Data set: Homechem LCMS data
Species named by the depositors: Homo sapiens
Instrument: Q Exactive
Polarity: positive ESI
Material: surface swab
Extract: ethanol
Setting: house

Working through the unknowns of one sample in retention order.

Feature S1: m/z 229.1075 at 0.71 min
81.070:3 86.096:7 109.065:5[C7H9O+] 116.071:8 123.081:4[C8H11O+] 141.091:4[C8H13O2+ (C3H4O3 lost)] 149.059:3 167.070:100[C9H11O3+ (C2H6O2 lost)] 169.085:14[C9H13O3+ (C2H4O2 lost)] 183.102:6[C10H15O3+ (CH2O2 lost)] 201.042:3 211.096:4 219.055:4 229.104:23
Interpretation: Ion C11H17O5+, likely [M+H]+ of C11H16O5; structure open. This scan alone may not settle the call. (p = 0.90).
Ranked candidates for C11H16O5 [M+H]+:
40% 3-(4-hydroxy-3,5-dimethoxyphenyl)propane-1,2-diol, COc1cc(CC(O)CO)cc(OC)c1O
3% chlamydospordiol, COc1cc(=O)oc(C(C)C(C)O)c1CO
57% not listed

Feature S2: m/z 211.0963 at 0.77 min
91.054:6[C7H7+] 93.070:8[C7H9+] 95.049:4[C6H7O+] 99.044:6[C5H7O2+] 105.070:4[C8H9+] 109.065:4 121.065:16[C8H9O+ (C3H6O3 lost)] 123.080:5[C8H11O+ (C3H4O3 lost)] 149.060:30[C9H9O2+ (C2H6O2 lost)] 151.075:5[C9H11O2+ (C2H4O2 lost)] 167.070:100[C9H11O3+ (C2H4O lost)] 181.086:25[C10H13O3+ (CH2O lost)] 193.086:7[C11H13O3+ (H2O lost)] 211.095:36[C11H15O4+ (precursor)]
Interpretation: Best ion formula, uncertain: C11H15O4+. This scan alone may not settle the call. (p = 0.82)

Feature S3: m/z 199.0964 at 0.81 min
93.070:7[C7H9+] 95.049:57[C6H7O+] 109.065:14[C7H9O+ (C3H6O3 lost)] 111.080:9[C7H11O+ (C3H4O3 lost)] 123.044:15[C7H7O2+ (C3H8O2 lost)] 135.080:10 139.075:10[C8H11O2+ (C2H4O2 lost)] 140.047:100[C7H8O3+•] 153.091:15[C9H13O2+ (CH2O2 lost)] 155.070:19[C8H11O3+ (C2H4O lost)] 173.048:5 181.050:8 181.085:7 199.095:9[C10H15O4+ (precursor)]
Interpretation: Ion C10H15O4+, likely [M+H]+ of C10H14O4; structure open. This scan alone may not settle the call. (p = 0.80)

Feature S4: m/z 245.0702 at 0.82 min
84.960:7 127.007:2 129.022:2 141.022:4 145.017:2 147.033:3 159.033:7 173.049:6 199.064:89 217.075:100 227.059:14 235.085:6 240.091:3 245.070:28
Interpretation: Likely metal adduct ion. (p = 0.85)

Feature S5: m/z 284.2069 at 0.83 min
89.060:94[C4H9O2+] 107.070:3 133.086:68[C6H13O3+] 151.097:5[C6H15O4+] 177.112:9 195.123:5[C8H19O5+ (C4H11NO lost)] 238.107:3 239.149:100[C10H23O6+ (C2H7N lost)] 266.141:2 270.815:2
Interpretation: [M+NH4]+ of C12H26O6; best candidate, uncertain: 3,6,9,12,15-Pentaoxaheptadecan-1-ol, CCOCCOCCOCCOCCOCCO. Likely class: Organooxygen compounds. (p = 0.55).
Ranked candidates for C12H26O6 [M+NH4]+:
55% 3,6,9,12,15-Pentaoxaheptadecan-1-ol, CCOCCOCCOCCOCCOCCO
45% not listed

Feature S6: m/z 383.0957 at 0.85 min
120.133:3 185.043:18[C6H10NaO5+] 221.042:14[C9H10NaO5+] 239.264:4 276.086:3 289.887:4 383.095:100[C15H20NaO10+ (precursor)]
Interpretation: Best ion formula, uncertain: C15H20NaO10+. (p = 0.79).
Ranked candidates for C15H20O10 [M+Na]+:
6% COc1cc(C(=O)OC2OC(CO)C(O)C(O)C2O)cc(O)c1OC
6% Benzoic acid + 1O, 2MeO, O-Hex, COc1cc(C(=O)OC2OC(CO)C(O)C(O)C2O)cc(OC)c1O
5% Glucosyringic acid, COc1cc(C(=O)O)cc(OC)c1OC1OC(CO)C(O)C(O)C1O
4% COc1cc(C(=O)O)cc(CO)c1OC1OC(CO)C(O)C(O)C1O
4% COc1cc(C(=O)O)c(OC)cc1OC1OC(CO)C(O)C(O)C1O (in silico)
75% not listed

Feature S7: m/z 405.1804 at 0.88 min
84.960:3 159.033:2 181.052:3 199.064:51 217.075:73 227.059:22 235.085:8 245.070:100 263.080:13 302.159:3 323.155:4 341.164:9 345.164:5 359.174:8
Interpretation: Formula candidates: C16H29N4O6S+ 0.18.

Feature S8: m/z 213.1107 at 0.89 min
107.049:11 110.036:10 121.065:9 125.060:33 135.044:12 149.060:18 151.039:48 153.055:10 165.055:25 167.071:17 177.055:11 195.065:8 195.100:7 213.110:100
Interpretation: Best ion formula, uncertain: C9H18NaO4+. The call may need more than this one scan.
